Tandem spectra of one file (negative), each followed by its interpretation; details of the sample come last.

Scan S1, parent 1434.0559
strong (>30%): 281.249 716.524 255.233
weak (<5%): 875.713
Ion formula probably C78H151N2O16P2-. Likely class: Glycerophospholipids. This ion alone may not settle the call. (p = 0.88).
Peak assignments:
- 281.249 C18H33O2-
- 255.233 C16H31O2-

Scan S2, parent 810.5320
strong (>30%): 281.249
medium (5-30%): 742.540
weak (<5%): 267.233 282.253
Ion C44H77NO10P-, likely [M+HCOO]- of C43H76NO8P; structure open. Likely class: Glycerophospholipids. (p = 0.82).
Peak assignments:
- 281.249 C18H33O2-
- 267.233 C17H31O2-

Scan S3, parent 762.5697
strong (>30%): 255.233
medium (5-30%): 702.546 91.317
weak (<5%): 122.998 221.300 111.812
Probably PC O-32:1, C40H80NO7P, as [M+HCOO]-. (p = 0.78).
Peak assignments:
- 702.546 C39H77NO7P- (loss of C2H4O2)
- 255.233 C16H31O2-

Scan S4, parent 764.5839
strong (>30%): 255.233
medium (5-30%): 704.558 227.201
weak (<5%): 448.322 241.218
Ion C41H83NO9P-, likely [M+HCOO]- of C40H82NO7P; structure open. Likely class: Glycerophospholipids. (p = 0.98).
Peak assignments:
- 704.558 C39H79NO7P- (loss of C2H4O2)
- 255.233 C16H31O2-
- 227.201 C14H27O2-

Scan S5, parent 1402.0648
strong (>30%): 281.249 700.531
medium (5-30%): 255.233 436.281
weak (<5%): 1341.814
Ion formula probably C78H151N2O14P2-. Likely class: Glycerophospholipids. This ion alone may not settle the call. (p = 0.90).
Peak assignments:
- 281.249 C18H33O2-
- 255.233 C16H31O2-

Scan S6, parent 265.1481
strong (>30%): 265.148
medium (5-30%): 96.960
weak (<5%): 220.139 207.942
Candidate ion formulas, none certain: C12H25O4S- 0.18.

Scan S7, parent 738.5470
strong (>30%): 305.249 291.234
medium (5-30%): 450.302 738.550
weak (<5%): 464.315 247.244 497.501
Ion C42H77NO7P-, likely [M-H]- of C42H78NO7P; structure open. Likely class: Glycerophospholipids. (p = 0.95).
Peak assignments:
- 738.550 C42H77NO7P- precursor
- 464.315 C23H47NO6P-
- 305.249 C20H33O2-
- 291.234 C19H31O2-

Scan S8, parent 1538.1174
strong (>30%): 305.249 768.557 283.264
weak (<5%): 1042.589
Ion formula probably C86H159N2O16P2-. This ion alone may not settle the call. (p = 0.76).
Peak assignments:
- 305.249 C20H33O2-
- 283.264 C18H35O2-

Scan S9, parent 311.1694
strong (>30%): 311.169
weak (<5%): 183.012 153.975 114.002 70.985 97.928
Tentatively C11-LAS, CCCCCCC(CCCC)c1ccc(S(=O)(=O)O)cc1 or a related isomer (C17H28O3S, [M-H]-). (p = 0.53).
Peak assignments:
- 311.169 C17H27O3S- precursor
- 183.012 C8H7O3S- (loss of C9H20)
Structure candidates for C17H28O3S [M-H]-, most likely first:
- C11-LAS, CCCCCCC(CCCC)c1ccc(S(=O)(=O)O)cc1 33%
- 4-undecan-3-ylbenzenesulfonic acid, CCCCCCCCC(CC)c1ccc(S(=O)(=O)O)cc1 6%
- 4-undecylbenzenesulfonic acid, CCCCCCCCCCCc1ccc(S(=O)(=O)O)cc1 5%
- none of these 56%

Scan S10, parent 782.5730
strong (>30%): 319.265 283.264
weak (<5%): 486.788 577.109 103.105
Probably PC 36:3, C44H82NO8P, as [M-H]-. (p = 0.82).
Peak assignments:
- 319.265 C21H35O2-
- 283.264 C18H35O2-

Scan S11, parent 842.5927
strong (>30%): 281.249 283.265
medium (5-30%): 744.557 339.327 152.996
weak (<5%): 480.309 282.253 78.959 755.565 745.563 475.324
Ion C46H85NO10P-, likely [M-H]- of C46H86NO10P; structure open. Likely class: Glycerophospholipids. (p = 0.72).
Peak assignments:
- 744.557 C41H79NO8P- (loss of C5H6O2)
- 480.309 C23H47NO7P-
- 339.327 C22H43O2-
- 283.265 C18H35O2-
- 281.249 C18H33O2-
- 152.996 C3H6O5P-

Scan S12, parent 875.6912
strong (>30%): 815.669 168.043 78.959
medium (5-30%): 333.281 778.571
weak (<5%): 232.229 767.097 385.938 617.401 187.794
Probably SM 42:1;O3, C47H95N2O7P, as [M+HCOO]-. (p = 0.84).
Peak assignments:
- 815.669 C46H92N2O7P- (loss of C2H4O2)
- 333.281 C22H37O2-
- 232.229 C13H30NO2-
- 168.043 C4H11NO4P-
- 78.959 O3P-

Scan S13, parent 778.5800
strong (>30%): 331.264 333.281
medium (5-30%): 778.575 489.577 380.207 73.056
Probably PE O-40:5, C45H82NO7P, as [M-H]-. (p = 0.82).
Peak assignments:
- 778.575 C45H81NO7P- precursor
- 333.281 C22H37O2-
- 331.264 C22H35O2-

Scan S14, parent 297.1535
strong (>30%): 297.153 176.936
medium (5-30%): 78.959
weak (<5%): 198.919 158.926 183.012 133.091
Likely inorganic or metal-containing ion. (p = 0.80).

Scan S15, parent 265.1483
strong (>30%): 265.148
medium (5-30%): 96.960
Ion formula probably C12H25O4S-. Likely class: Organic sulfuric acids and derivatives. (p = 0.57).
Peak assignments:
- 265.148 C12H25O4S- precursor
- 96.960 HO4S- (loss of C12H24)
Structure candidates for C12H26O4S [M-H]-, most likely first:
- Dodecyl sulfate, CCCCCCCCCCCCOS(=O)(=O)O 30%
- none of these 70%

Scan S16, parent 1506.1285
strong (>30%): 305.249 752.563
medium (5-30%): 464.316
Probably PE O-38:4, C43H80NO7P, as [2M-H]-. This ion alone may not settle the call. (p = 0.79).
Peak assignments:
- 464.316 C23H47NO6P-
- 305.249 C20H33O2-

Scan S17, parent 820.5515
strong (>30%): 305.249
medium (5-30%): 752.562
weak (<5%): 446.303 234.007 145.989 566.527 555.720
Tentatively the lipid PE O-38:4 (C43H80NO7P, [M-H+HCOONa]-). This ion alone may not settle the call. (p = 0.68).
Peak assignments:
- 752.562 C43H79NO7P- (loss of CHNaO2)
- 446.303 C21H46NNaO5P-
- 305.249 C20H33O2-

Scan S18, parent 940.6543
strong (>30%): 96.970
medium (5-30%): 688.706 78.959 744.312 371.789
Probably PI-Cer 42:0;O5, C48H96NO14P, as [M-H]-. (p = 0.74).
Peak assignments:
- 96.970 H2O4P-
- 78.959 O3P-

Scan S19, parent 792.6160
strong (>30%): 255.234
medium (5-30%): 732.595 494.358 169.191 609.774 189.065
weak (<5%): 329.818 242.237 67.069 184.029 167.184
Tentatively the lipid PC O-34:0 (C42H86NO7P, [M+HCOO]-). (p = 0.66).
Peak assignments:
- 255.234 C16H31O2-

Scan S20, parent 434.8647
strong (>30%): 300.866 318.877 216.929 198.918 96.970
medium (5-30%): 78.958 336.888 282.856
Likely inorganic or metal-containing ion. (p = 0.80).

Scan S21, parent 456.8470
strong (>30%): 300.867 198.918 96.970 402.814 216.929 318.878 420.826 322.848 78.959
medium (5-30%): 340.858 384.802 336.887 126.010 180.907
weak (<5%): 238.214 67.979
Likely inorganic or metal-containing ion. (p = 0.80).

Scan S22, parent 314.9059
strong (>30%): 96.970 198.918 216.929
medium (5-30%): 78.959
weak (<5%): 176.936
Likely inorganic or metal-containing ion. (p = 0.80).

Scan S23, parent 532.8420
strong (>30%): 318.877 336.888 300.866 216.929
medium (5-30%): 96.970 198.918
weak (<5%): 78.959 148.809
Likely inorganic or metal-containing ion. (p = 0.80).

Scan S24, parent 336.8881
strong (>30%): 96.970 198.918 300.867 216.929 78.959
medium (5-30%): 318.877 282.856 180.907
Likely inorganic or metal-containing ion. (p = 0.80).

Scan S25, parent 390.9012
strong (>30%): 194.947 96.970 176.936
Likely inorganic or metal-containing ion. (p = 0.80).

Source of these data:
Organism: Homo sapiens
Instrument: Thermo Q Exactive Orbitrap
Preparation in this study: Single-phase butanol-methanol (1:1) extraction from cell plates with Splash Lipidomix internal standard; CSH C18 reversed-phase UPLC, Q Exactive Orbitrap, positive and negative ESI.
Study design: Lipidomics of LNCaP AI prostate cancer cells, with THEM6 knockout clones studied against control cells. Runs are labelled T0, T1 and T7 across three independent experiments, and in positive and negative polarity.
Material: LNCaP AI cells
Method: negative polarity, reversed-phase C18
Strain: LNCaP AI
Extract: butanol-methanol (1:1)
Project: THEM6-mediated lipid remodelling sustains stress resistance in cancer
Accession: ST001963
